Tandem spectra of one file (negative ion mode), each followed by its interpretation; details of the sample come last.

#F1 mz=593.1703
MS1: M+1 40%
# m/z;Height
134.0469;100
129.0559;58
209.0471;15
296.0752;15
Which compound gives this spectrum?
[2M-H]- of C11H15N5O3S; a weak lead is 5'-methylthioadenosine, CSCC1OC(n2cnc3c(N)ncnc32)C(O)C1O or something close to it. Another ion of the same compound would help confirm this. It comes off at 97 s.
Peak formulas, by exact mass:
- 129.0559 = C6H9O3-

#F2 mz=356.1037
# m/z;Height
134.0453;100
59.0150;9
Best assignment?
Likely 5'-methylthioadenosine, CSCC1OC(n2cnc3c(N)ncnc32)C(O)C1O (C11H15N5O3S, [M+CH3COO]-). It comes off at 99 s.
Peak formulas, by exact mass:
- 134.0453 = C4H8NO4-
- 59.0150 = C2H3O2-
Ranked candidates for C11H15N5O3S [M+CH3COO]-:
- 5'-methylthioadenosine, CSCC1OC(n2cnc3c(N)ncnc32)C(O)C1O, p=81%
- not listed, p=19%

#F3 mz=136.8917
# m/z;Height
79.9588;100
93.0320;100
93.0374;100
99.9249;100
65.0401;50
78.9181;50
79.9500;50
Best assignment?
Likely inorganic or metal-containing ion. This scan alone may not settle the call. The spectrum may be mixed. It comes off at 95 s.

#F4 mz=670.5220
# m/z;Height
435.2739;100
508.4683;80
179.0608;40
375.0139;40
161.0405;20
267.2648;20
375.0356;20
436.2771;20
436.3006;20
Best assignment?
Ion formula probably C38H72NO8-. It comes off at 90 s.

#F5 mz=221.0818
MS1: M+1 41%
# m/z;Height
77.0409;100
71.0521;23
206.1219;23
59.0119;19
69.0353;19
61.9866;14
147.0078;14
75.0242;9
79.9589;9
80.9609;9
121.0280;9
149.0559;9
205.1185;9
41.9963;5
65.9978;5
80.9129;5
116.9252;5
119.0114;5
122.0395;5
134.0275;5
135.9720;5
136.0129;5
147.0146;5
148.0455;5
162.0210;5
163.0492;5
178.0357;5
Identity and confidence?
By mass alone: 77.0409 C6H5-, 69.0353 C4H5O-. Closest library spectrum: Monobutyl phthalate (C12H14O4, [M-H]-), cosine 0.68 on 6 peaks; too weak to name it. It comes off at 93 s.

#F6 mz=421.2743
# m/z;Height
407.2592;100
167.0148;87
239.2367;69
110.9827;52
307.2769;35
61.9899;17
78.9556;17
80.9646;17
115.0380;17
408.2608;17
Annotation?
Candidate ion formulas, none certain: C21H42O6P-, score 0.21. The spectrum may be mixed. It comes off at 95 s.

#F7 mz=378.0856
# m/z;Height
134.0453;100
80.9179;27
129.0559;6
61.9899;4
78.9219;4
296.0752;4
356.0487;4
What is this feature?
Ion formula probably C13H17N5NaO5S-. Another ion of the same compound would help confirm this. The spectrum may be mixed. It comes off at 97 s.
Peak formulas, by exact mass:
- 129.0559 = C6H9O3-

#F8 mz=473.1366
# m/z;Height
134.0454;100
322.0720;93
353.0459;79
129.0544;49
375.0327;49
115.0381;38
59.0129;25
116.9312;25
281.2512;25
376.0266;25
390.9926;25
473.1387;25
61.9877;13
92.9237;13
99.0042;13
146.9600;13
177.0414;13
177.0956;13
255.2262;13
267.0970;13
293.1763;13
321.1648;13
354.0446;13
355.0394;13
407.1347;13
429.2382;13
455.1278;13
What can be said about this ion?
By mass alone: 59.0129 C2H3O2-. The spectrum may be mixed. It comes off at 92 s.

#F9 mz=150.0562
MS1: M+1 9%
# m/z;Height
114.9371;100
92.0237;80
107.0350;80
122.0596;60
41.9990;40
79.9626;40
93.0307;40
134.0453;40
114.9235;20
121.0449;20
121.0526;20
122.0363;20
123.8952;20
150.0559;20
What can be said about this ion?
Ion C8H8NO2-, likely [M-H]- of C8H9NO2; structure open. Some main peaks are unassigned, so the spectrum may be mixed. It comes off at 96 s.

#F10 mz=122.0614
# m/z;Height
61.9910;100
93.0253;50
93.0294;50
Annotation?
Ion formula probably C7H8NO-. Possibly formed in the source. Some main peaks are unassigned, so the spectrum may be mixed. The spectrum may be mixed. It comes off at 94 s.

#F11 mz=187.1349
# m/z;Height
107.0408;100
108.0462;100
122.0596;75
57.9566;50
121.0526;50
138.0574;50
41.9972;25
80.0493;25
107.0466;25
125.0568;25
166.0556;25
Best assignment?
Ion formula probably C10H19O3-. This scan alone may not settle the call. Some main peaks are unassigned, so the spectrum may be mixed. The spectrum may be mixed. It comes off at 97 s.

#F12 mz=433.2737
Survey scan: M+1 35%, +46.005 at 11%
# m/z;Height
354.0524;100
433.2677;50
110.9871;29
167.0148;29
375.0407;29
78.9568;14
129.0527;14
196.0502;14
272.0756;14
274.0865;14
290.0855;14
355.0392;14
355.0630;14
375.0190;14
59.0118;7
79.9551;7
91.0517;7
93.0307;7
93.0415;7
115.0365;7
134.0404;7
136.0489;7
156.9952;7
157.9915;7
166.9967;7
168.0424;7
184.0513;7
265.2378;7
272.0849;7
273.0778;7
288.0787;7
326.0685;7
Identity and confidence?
Ion formula probably C22H42O6P-. This scan alone may not settle the call. Some main peaks are unassigned, so the spectrum may be mixed. It comes off at 98 s.

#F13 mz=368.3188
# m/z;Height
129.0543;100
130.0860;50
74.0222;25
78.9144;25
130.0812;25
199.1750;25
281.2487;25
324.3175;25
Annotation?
Candidate ion formulas, none certain: C22H42NO3-, score 0.58. If right, neutral C22H43NO3, [M-H]-. If C22H42NO3-: assigned ions: 281.2487 C18H33O2-, 130.0860 C6H12NO2-, 129.0543 C6H9O3-. The spectrum may be mixed. It comes off at 95 s.

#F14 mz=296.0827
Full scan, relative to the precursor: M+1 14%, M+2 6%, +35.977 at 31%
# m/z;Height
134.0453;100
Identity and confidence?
[M-H]- of C11H15N5O3S; best candidate, uncertain: 5'-methylthioadenosine, CSCC1OC(n2cnc3c(N)ncnc32)C(O)C1O. It comes off at 97 s.
Ranked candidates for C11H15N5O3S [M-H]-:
- 5'-methylthioadenosine, CSCC1OC(n2cnc3c(N)ncnc32)C(O)C1O, p=52%
- not listed, p=48%

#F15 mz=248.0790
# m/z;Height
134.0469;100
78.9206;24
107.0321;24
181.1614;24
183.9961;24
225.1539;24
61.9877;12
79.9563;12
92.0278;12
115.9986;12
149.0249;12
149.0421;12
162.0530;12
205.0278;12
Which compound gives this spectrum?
The ion is C10H10N5O3-. Some main peaks are unassigned, so the spectrum may be mixed. It comes off at 97 s.

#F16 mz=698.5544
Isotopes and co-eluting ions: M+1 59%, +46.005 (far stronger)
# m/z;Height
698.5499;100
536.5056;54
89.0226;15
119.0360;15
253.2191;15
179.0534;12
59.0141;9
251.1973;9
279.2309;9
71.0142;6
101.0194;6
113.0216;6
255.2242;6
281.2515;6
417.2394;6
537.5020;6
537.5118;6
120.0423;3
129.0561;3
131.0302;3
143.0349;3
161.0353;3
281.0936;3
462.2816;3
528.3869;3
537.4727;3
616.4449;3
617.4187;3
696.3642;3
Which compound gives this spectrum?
By mass alone: 71.0142 C3H3O2-, 59.0141 C2H3O2-. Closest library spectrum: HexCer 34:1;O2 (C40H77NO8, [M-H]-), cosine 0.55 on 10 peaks; too weak to name it. It comes off at 89 s.

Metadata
Sample origin: Homo sapiens
Instrument: ABI Sciex 6600 TripleTOF
Study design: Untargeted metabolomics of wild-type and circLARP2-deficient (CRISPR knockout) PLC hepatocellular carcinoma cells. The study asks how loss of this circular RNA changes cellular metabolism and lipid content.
This injection: material: Cultured cells; strain: PLC/PRF/5 (PLC) hepatocellular carcinoma cell line; genotype: wild type; chromatography: HILIC; ACQUITY UPLC BEH Amide (100 x 2.1mm,1.7um)
Title: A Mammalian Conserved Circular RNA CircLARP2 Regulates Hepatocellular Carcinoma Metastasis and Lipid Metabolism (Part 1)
